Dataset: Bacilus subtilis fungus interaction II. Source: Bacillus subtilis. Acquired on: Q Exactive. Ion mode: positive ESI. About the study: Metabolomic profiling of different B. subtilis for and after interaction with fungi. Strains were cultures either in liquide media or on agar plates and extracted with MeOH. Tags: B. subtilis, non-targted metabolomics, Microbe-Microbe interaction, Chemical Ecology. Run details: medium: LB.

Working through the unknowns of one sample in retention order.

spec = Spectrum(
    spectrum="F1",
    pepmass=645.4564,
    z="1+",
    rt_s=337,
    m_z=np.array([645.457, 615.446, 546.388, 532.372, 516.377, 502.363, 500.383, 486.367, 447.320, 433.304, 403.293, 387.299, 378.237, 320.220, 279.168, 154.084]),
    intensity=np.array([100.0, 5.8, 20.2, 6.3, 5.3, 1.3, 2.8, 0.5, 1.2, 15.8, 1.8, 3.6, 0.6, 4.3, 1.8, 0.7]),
    assignment=["C34H62N4NaO6+ precursor", "C33H60N4NaO5+ (CH2O lost)", "", "", "C28H51N3NaO4+ (C6H11NO2 lost)", "", "", "", "", "", "", "", "", "", "C13H24N2NaO3+", ""]
)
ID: Ion C34H62N4NaO6+, likely [M+Na]+ of C34H62N4O6; structure open.

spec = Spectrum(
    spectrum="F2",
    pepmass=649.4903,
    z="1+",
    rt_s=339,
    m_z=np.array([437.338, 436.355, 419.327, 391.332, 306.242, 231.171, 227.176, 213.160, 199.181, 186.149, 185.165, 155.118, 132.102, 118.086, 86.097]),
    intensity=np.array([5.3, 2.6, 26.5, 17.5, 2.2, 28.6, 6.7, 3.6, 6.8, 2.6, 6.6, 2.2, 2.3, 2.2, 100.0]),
    assignment=["C25H45N2O4+", "", "C25H43N2O3+", "C24H43N2O2+", "", "C11H23N2O3+", "C12H23N2O2+", "", "C11H23N2O+", "", "C10H21N2O+", "", "", "", "C5H12N+"]
)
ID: Ion C36H65N4O6+, likely [M+H]+ of C36H64N4O6; structure open.

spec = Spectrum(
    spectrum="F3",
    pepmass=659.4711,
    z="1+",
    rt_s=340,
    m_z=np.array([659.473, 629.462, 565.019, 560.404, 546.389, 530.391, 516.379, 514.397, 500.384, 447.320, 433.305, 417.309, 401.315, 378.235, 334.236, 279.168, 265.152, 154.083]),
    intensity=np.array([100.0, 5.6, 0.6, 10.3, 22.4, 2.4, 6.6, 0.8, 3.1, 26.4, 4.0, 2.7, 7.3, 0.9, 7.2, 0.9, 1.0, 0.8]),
    assignment=["C35H64N4NaO6+ precursor", "C34H62N4NaO5+ (CH2O lost)", "", "", "", "C29H53N3NaO4+ (C6H11NO2 lost)", "", "", "", "", "", "", "", "", "", "", "", ""]
)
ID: Ion C35H64N4NaO6+, likely [M+Na]+ of C35H64N4O6; structure open. This scan alone may not settle the call.

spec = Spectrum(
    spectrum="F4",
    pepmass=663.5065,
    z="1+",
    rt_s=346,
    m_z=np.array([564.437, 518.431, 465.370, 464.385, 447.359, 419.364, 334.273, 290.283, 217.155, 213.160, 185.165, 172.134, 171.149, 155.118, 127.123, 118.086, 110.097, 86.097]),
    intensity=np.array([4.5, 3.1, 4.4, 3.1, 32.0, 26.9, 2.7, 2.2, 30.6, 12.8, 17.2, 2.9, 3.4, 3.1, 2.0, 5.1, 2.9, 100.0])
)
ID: Small ions: 118.086 C5H12NO2+, 86.097 C5H12N+. Possible markers: 86.097 (leucine or isoleucine immonium). Formula candidates: C35H72N2O7P+ (97% of fragment height).

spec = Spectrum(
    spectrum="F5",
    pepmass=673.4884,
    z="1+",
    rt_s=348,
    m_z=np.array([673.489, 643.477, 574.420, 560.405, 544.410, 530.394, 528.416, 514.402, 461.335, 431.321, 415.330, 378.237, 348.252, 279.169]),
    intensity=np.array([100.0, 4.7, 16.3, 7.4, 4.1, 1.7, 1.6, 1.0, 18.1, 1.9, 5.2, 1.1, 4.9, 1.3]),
    assignment=["C36H66N4NaO6+ precursor", "C35H64N4NaO5+ (CH2O lost)", "", "", "", "", "", "", "", "", "", "C18H33N3NaO4+", "", "C13H24N2NaO3+"]
)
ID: Ion formula probably C36H66N4NaO6+.

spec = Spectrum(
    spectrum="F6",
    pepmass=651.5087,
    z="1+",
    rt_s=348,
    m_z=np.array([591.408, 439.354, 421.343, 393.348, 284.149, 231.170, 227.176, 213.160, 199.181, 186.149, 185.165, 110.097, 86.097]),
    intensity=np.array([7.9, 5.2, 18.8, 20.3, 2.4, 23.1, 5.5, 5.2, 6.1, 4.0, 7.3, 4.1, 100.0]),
    assignment=["", "C25H47N2O4+", "C25H45N2O3+", "C24H45N2O2+", "", "C11H23N2O3+", "C12H23N2O2+", "C11H21N2O2+", "C11H23N2O+", "", "C10H21N2O+", "C7H12N+", "C5H12N+"]
)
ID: Ion C36H67N4O6+, likely [M+H]+ of C36H66N4O6; structure open. Class: Peptidomimetics.

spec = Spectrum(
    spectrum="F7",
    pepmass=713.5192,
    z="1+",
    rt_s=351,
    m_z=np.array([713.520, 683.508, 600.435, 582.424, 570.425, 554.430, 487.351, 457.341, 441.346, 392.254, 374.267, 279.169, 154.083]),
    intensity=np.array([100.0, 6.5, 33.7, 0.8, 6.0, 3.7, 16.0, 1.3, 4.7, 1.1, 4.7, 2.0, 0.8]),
    assignment=["C39H70N4NaO6+ precursor", "C38H68N4NaO5+ (CH2O lost)", "", "", "", "", "", "", "", "", "", "C13H24N2NaO3+", ""]
)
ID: Ion formula probably C39H70N4NaO6+. Another ion of the same compound would help confirm this.

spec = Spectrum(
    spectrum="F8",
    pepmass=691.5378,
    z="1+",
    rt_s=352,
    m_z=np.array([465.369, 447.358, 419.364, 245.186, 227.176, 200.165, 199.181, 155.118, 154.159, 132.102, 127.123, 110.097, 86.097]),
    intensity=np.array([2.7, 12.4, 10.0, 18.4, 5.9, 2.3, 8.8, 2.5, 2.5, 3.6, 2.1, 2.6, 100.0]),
    assignment=["", "C27H47N2O3+", "C26H47N2O2+", "C12H25N2O3+", "C12H23N2O2+", "", "C11H23N2O+", "", "", "", "", "", "C5H12N+"]
)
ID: Ion formula probably C39H71N4O6+.

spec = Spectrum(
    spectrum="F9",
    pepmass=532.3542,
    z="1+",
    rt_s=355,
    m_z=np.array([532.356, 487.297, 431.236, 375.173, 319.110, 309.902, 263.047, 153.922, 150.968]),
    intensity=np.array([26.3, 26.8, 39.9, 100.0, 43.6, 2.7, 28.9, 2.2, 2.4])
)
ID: Precursor loses C2H7N to 487.297. Formula candidates: C31H51NO4P+ (88% of fragment height).

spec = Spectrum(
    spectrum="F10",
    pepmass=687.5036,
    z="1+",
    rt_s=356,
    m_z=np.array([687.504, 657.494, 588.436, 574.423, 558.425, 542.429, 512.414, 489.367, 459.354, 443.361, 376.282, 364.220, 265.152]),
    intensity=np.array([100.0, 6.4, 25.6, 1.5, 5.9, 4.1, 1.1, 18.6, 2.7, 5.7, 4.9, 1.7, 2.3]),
    assignment=["C37H68N4NaO6+ precursor", "C36H66N4NaO5+ (CH2O lost)", "", "", "", "C31H57N3NaO3+ (C6H11NO3 lost)", "", "", "", "", "", "C17H31N3NaO4+", ""]
)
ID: Ion C37H68N4NaO6+, likely [M+Na]+ of C37H68N4O6; structure open.

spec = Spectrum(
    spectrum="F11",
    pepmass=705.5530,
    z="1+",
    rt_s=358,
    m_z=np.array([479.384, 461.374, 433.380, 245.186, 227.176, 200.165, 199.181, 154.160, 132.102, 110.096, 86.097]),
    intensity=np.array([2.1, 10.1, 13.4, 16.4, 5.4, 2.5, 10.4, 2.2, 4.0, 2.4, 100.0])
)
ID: Small ions: 86.097 C5H12N+. Possible markers: 86.097 (leucine or isoleucine immonium). Formula candidates: C38H78N2O7P+ (97% of fragment height).

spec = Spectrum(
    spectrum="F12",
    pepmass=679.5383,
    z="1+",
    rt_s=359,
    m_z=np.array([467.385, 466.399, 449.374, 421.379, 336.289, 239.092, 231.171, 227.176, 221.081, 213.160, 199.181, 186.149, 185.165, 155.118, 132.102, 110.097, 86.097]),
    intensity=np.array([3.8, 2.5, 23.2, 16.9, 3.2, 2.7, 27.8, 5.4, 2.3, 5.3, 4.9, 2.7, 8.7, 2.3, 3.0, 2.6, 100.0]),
    assignment=["", "", "C27H49N2O3+", "C26H49N2O2+", "", "", "C11H23N2O3+", "C12H23N2O2+", "", "C11H21N2O2+", "C11H23N2O+", "", "C10H21N2O+", "", "", "", "C5H12N+"]
)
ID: Ion formula probably C38H71N4O6+.

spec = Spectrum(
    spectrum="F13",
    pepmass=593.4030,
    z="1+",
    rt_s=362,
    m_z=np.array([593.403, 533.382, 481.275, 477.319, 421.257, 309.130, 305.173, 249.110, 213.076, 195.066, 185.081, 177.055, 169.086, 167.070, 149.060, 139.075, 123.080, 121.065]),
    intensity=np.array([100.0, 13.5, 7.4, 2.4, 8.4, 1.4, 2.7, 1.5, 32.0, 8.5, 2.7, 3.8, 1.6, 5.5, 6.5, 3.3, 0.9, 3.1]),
    assignment=["C32H58NaO8+ precursor", "C30H54NaO6+ (C2H4O2 lost)", "", "C26H46NaO6+ (C6H12O2 lost)", "C22H38NaO6+ (C10H20O2 lost)", "C14H22NaO6+", "C16H26NaO4+", "C12H18NaO4+", "C10H13O5+", "C10H11O4+", "C9H13O4+", "C10H9O3+", "C9H13O3+", "C9H11O3+", "C9H9O2+", "C8H11O2+", "", "C8H9O+"]
)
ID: [M+Na]+ of C32H58O8; best candidate, uncertain: tris(2-ethylhexyl) 2-acetyloxypropane-1,2,3-tricarboxylate, CCCCC(CC)COC(=O)CC(CC(=O)OCC(CC)CCCC)(OC(C)=O)C(=O)OCC(CC)CCCC.
Chance of each structure for C32H58O8 [M+Na]+: tris(2-ethylhexyl) 2-acetyloxypropane-1,2,3-tricarboxylate, CCCCC(CC)COC(=O)CC(CC(=O)OCC(CC)CCCC)(OC(C)=O)C(=O)OCC(CC)CCCC, p=0.53; CC(=O)OC(CC(=O)OCCCCCC(C)C)(CC(=O)OCCCCCC(C)C)C(=O)OCCCCCC(C)C, p=0.06; other, p=0.41

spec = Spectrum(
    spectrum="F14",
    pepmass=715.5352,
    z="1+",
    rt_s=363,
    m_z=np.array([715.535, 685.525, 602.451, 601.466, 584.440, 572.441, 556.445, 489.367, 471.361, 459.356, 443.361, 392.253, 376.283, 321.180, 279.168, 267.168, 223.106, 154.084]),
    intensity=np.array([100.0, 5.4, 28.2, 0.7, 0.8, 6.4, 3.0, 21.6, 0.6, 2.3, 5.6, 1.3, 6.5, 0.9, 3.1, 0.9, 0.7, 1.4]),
    assignment=["C39H72N4NaO6+ precursor", "C38H70N4NaO5+ (CH2O lost)", "", "", "", "", "", "", "", "", "", "C19H35N3NaO4+", "", "", "", "", "", "C6H13NNaO2+"]
)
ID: Ion formula probably C39H72N4NaO6+.

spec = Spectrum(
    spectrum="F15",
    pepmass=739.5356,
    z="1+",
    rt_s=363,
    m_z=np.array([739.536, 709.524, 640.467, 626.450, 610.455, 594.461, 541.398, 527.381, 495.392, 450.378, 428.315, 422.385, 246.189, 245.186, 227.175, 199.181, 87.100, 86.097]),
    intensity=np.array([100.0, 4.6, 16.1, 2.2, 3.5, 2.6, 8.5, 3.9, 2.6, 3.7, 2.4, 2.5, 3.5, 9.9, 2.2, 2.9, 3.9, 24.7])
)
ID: Precursor loses CH2O to 709.524. Small ions: 86.097 C5H12N+. Possible markers: 86.097 (leucine or isoleucine immonium). Formula candidates: C39H77N2NaO7P+ (91% of fragment height).

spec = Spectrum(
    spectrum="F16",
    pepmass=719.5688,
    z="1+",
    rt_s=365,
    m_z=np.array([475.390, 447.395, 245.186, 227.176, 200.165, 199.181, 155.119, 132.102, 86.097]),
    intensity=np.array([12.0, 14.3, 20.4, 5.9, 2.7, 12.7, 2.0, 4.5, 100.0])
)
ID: Small ions: 86.097 C5H12N+. Possible markers: 86.097 (leucine or isoleucine immonium). Formula candidates: C39H80N2O7P+ (97% of fragment height).

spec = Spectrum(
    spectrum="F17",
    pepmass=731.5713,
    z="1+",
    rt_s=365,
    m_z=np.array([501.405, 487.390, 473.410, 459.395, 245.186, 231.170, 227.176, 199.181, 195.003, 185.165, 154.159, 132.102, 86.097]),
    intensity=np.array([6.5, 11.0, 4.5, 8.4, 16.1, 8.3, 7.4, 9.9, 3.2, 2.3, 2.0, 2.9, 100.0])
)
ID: Formula candidates: C40H80N2O7P+ (100% of fragment height). Top candidate: [M+H]+ of C40H79N2O7P. Under C40H80N2O7P+: assigned ions: 487.390 C28H56O4P+, 473.410 C28H58O3P+, 459.395 C27H56O3P+, 245.186 C12H25N2O3+, 231.170 C11H23N2O3+, 227.176 C12H23N2O2+, 199.181 C11H23N2O+, 86.097 C5H12N+.

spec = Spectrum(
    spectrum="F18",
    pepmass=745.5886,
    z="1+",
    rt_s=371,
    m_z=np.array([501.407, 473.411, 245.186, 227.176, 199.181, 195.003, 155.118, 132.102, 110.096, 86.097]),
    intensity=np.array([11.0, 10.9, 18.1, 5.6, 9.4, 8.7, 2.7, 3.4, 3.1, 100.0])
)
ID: Small ions: 86.097 C5H12N+. Possible markers: 86.097 (leucine or isoleucine immonium). Formula candidates: C41H82N2O7P+ (100% of fragment height).

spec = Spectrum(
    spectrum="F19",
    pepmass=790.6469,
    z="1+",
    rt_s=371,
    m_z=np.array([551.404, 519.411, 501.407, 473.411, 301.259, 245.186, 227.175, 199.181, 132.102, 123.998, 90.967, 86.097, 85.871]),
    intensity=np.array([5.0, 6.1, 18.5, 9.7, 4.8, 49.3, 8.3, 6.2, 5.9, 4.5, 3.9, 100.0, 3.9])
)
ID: Small ions: 132.102 C6H14NO2+, 86.097 C5H12N+. Possible markers: 86.097 (leucine or isoleucine immonium).

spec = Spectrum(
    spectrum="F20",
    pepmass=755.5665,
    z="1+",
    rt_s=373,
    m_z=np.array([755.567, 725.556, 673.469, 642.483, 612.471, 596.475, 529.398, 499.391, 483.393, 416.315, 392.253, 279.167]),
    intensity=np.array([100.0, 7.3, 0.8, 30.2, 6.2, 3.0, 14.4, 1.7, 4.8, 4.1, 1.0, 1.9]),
    assignment=["C42H76N4NaO6+ precursor", "C41H74N4NaO5+ (CH2O lost)", "", "", "", "C35H63N3NaO3+ (C7H13NO3 lost)", "", "C31H51N2O3+", "", "", "", ""]
)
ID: Ion formula probably C42H76N4NaO6+. Another ion of the same compound would help confirm this.

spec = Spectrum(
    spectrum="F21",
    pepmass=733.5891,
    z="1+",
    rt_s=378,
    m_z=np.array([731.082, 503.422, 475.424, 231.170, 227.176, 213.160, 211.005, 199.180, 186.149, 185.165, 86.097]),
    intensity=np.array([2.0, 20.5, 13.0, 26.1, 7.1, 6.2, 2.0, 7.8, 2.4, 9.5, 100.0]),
    assignment=["", "C31H55N2O3+", "", "C11H23N2O3+", "C12H23N2O2+", "C11H21N2O2+", "", "C11H23N2O+", "", "C10H21N2O+", "C5H12N+"]
)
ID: Ion C42H77N4O6+, likely [M+H]+ of C42H76N4O6; structure open.

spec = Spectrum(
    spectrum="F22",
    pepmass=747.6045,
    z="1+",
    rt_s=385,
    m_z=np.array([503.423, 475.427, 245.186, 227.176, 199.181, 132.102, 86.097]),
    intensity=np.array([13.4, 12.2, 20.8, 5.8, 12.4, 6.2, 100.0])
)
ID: Small ions: 86.097 C5H12N+. Possible markers: 86.097 (leucine or isoleucine immonium). Formula candidates: C41H84N2O7P+ (97% of fragment height).

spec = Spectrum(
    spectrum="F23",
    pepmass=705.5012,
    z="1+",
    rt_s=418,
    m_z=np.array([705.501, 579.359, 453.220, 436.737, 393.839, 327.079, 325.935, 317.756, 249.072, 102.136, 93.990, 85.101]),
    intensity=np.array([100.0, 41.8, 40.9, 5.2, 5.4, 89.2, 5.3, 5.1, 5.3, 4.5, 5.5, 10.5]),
    assignment=["C45H70O4P+ precursor", "C36H52O4P+ (C9H18 lost)", "C27H34O4P+", "", "", "C18H16O4P+", "", "", "", "", "", "C6H13+"]
)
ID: Ion formula probably C45H70O4P+.
Chance of each structure for C45H69O4P [M+H]+: tris(2-nonylphenyl) phosphate, CCCCCCCCCc1ccccc1OP(=O)(Oc1ccccc1CCCCCCCCC)Oc1ccccc1CCCCCCCCC, p=0.09; tris[2-(7-methyloctyl)phenyl] phosphate, CC(C)CCCCCCc1ccccc1OP(=O)(Oc1ccccc1CCCCCCC(C)C)Oc1ccccc1CCCCCCC(C)C, p=0.07; tris(4-nonylphenyl) phosphate, CCCCCCCCCc1ccc(OP(=O)(Oc2ccc(CCCCCCCCC)cc2)Oc2ccc(CCCCCCCCC)cc2)cc1, p=0.07; CCCCCCC(C)(C)c1ccc(OP(=O)(Oc2ccc(C(C)(C)CCCCCC)cc2)Oc2ccc(C(C)(C)CCCCCC)cc2)cc1 (in silico), p=0.04; other, p=0.73

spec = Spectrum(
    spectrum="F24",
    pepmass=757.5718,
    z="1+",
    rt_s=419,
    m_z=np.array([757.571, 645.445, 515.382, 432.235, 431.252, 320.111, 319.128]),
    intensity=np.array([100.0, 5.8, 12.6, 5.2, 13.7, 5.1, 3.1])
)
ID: Formula candidates: C38H82N2O10P+ (100% of fragment height).

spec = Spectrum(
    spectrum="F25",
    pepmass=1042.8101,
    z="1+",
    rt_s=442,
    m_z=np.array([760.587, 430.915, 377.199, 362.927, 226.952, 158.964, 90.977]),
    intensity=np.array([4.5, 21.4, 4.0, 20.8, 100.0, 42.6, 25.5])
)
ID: Probably not a sample metabolite as such: salt cluster ion, C15H11O26F6Na14+.

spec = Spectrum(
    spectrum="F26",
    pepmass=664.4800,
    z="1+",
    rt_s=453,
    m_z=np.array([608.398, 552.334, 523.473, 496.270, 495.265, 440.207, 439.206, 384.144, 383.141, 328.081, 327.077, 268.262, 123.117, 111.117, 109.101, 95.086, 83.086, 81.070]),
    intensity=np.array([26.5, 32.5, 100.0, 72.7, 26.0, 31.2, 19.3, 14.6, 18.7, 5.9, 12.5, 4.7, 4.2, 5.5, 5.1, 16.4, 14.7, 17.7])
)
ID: Small ions: 111.117 C8H15+, 109.101 C8H13+, 95.086 C7H11+, 83.086 C6H11+, 81.070 C6H9+.

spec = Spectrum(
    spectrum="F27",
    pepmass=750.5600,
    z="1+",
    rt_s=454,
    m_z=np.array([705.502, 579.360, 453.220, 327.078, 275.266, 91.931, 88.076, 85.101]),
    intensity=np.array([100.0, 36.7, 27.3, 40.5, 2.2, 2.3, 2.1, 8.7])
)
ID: Precursor loses C2H7N to 705.502. Small ions: 85.101 C6H13+.
